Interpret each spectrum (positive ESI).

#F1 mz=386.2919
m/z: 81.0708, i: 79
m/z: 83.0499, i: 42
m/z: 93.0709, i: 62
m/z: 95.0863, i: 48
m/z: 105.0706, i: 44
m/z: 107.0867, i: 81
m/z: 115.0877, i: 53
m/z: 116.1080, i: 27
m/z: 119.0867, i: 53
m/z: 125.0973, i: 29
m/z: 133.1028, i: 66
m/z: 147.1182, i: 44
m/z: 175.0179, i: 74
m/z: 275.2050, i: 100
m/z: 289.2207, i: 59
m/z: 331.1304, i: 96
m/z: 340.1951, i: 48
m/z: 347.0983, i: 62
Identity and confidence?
Tentative composition C21H40NO5+. This scan alone may not settle the call. Retention 284 s.

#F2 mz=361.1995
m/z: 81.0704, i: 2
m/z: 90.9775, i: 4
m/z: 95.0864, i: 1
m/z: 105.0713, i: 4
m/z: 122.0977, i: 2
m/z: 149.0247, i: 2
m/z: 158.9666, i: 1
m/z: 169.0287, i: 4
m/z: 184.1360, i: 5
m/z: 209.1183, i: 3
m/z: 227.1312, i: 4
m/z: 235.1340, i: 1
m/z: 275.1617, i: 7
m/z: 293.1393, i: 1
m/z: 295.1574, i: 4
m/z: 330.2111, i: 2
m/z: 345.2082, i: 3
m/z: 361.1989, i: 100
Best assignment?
Tentative composition C21H29O5+. This scan alone may not settle the call. Retention 278 s.

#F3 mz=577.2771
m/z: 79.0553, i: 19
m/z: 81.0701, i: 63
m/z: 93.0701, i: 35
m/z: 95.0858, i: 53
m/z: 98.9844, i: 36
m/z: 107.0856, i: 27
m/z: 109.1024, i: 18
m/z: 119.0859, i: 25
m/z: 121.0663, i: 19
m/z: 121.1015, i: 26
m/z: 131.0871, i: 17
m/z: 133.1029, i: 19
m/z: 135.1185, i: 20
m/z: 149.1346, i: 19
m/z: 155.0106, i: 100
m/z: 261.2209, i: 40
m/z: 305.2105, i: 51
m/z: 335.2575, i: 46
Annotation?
Fragment formulas: 335.2575 C21H35O3+, 305.2105 C19H29O3+, 261.2209 C18H29O+, 155.0106 C3H8O5P+, 95.0858 C7H11+, 81.0701 C6H9+. Tentative composition C27H46O11P+. (p = 0.78). Retention 285 s.

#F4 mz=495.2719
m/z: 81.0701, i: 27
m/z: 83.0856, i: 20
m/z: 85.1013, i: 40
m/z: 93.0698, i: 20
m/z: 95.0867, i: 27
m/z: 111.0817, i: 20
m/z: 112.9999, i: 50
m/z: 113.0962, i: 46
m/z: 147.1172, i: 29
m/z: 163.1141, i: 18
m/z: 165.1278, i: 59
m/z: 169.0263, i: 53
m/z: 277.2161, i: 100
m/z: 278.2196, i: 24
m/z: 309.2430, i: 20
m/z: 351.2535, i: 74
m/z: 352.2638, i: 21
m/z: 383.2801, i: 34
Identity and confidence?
Low-mass fragments fit 147.1172 C11H15+, 95.0867 C7H11+, 93.0698 C7H9+, 85.1013 C6H13+, 83.0856 C6H11+, 81.0701 C6H9+. Retention 278 s.

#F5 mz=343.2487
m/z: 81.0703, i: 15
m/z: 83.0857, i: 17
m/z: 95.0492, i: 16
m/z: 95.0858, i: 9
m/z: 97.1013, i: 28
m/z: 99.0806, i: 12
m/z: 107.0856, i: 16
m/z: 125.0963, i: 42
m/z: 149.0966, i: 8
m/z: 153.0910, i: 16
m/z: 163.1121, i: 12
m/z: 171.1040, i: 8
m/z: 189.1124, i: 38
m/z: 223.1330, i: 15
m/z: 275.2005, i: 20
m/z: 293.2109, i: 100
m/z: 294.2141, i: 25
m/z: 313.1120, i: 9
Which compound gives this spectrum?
Tentatively the lipid FA 18:2;O3 methyl ester (C19H34O5, [M+H]+). (p = 0.51). Retention 282 s.

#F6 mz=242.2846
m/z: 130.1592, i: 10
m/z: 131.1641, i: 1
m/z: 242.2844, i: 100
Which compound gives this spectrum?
Composition C16H36N+; not identified further. Likely class: Organonitrogen compounds. This scan alone may not settle the call. (p = 0.98). Retention 283 s.

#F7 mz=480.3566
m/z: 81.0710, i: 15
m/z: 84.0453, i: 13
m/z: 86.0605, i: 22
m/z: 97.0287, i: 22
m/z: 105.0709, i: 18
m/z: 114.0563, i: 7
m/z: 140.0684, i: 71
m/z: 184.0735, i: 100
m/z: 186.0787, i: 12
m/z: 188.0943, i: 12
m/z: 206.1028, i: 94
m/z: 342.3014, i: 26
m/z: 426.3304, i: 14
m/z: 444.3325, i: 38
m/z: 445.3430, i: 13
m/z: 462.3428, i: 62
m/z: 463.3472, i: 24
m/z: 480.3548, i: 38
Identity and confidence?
Low-mass fragments fit 105.0709 C8H9+, 86.0605 C4H8NO+, 84.0453 C4H6NO+, 81.0710 C6H9+. Retention 286 s.

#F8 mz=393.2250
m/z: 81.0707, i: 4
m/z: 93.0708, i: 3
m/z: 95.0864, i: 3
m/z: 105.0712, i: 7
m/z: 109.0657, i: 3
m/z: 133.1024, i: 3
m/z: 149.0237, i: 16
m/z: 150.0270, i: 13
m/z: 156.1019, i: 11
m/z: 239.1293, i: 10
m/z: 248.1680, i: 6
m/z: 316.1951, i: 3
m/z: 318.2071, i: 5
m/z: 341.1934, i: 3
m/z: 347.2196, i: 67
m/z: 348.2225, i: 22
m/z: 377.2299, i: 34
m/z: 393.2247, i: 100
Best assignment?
Peaks explained: 347.2196 C19H32NaO4+, 341.1934 C16H30NaO6+, 239.1293 C13H19O4+, 149.0237 C8H5O3+, 95.0864 C7H11+, 81.0707 C6H9+. C20H34NaO6+; most likely C20H34O6 as [M+Na]+. No structure assigned. (p = 0.76). Retention 284 s.

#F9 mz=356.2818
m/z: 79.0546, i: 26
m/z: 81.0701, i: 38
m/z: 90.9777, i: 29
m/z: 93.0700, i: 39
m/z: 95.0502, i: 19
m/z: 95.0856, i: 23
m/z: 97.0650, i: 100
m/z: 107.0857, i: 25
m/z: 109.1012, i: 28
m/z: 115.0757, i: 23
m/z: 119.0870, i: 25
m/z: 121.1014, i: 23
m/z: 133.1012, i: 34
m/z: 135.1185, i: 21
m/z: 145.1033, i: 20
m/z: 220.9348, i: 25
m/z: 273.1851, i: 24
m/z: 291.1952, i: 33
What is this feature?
Assigned ions: 133.1012 C10H13+, 109.1012 C8H13+, 97.0650 C6H9O+, 93.0700 C7H9+, 81.0701 C6H9+, 79.0546 C6H7+. Tentative composition C20H38NO4+. (p = 0.72). Retention 282 s.

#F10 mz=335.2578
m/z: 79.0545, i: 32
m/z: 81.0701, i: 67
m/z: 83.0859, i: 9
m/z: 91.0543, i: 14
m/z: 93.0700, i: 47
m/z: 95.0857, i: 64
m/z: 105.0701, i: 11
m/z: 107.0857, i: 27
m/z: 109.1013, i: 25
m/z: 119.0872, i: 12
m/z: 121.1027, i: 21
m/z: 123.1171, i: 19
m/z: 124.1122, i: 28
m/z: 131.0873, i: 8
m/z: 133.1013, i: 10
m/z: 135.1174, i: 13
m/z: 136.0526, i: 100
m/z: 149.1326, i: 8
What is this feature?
Low-mass fragments fit 124.1122 C8H14N+, 123.1171 C9H15+, 109.1013 C8H13+, 107.0857 C8H11+, 95.0857 C7H11+, 93.0700 C7H9+, 81.0701 C6H9+, 79.0545 C6H7+. Retention 280 s.

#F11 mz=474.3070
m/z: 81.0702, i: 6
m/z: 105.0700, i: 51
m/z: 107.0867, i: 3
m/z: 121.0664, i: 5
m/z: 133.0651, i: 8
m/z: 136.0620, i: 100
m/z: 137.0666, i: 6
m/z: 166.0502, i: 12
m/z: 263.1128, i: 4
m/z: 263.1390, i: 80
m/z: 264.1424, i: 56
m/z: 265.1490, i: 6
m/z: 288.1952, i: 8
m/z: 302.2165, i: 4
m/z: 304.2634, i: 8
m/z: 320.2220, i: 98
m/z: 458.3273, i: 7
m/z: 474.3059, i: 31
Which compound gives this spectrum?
Tentative composition C24H44NO8+. This scan alone may not settle the call. Retention 284 s.

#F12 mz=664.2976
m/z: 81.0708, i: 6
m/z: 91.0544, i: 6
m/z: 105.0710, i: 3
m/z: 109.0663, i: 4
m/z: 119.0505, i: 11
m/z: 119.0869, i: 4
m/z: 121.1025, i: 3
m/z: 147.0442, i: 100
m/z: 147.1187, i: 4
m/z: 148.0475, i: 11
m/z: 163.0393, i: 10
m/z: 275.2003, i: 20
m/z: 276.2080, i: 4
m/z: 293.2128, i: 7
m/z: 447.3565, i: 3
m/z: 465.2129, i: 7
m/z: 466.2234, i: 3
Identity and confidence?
Low-mass fragments fit 91.0544 C7H7+, 81.0708 C6H9+. Retention 278 s.

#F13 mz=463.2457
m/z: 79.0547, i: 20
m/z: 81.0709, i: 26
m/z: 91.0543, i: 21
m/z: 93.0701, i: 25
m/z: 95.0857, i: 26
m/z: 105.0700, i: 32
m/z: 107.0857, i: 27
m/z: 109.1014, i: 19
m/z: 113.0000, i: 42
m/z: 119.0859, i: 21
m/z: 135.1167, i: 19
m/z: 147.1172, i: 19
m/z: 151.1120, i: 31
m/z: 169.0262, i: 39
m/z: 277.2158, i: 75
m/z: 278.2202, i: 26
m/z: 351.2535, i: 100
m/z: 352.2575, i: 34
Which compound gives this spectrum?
Low-mass fragments fit 119.0859 C9H11+, 107.0857 C8H11+, 105.0700 C8H9+, 95.0857 C7H11+, 93.0701 C7H9+, 91.0543 C7H7+, 81.0709 C6H9+, 79.0547 C6H7+. Retention 280 s.

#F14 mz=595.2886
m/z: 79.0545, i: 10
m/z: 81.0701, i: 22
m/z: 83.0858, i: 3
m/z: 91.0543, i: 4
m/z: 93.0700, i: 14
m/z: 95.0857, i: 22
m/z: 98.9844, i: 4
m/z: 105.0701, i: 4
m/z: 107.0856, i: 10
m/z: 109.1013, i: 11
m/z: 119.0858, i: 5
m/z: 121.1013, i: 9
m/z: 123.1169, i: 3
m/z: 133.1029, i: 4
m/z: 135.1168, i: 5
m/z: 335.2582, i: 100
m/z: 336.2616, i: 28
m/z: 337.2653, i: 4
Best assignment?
Likely the lipid LPI 18:3 (C27H47O12P, [M+H]+). (p = 0.72). Retention 281 s.

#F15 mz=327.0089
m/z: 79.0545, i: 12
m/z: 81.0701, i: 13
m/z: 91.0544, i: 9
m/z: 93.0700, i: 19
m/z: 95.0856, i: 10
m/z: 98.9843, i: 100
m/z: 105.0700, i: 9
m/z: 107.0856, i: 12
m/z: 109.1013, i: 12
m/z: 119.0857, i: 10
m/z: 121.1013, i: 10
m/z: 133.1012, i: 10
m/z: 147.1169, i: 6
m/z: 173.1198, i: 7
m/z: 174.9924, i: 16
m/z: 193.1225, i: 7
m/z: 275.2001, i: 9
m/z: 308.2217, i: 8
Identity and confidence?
Low-mass fragments fit 121.1013 C9H13+, 119.0857 C9H11+, 109.1013 C8H13+, 107.0856 C8H11+, 95.0856 C7H11+, 93.0700 C7H9+, 81.0701 C6H9+, 79.0545 C6H7+. Retention 278 s.

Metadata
Organism: Zea mays
Instrument: Q-Exactive
Preparation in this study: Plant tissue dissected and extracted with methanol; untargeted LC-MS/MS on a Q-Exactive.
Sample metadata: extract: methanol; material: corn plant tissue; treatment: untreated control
Project: Corn-Bacillus Interaction V
Tags: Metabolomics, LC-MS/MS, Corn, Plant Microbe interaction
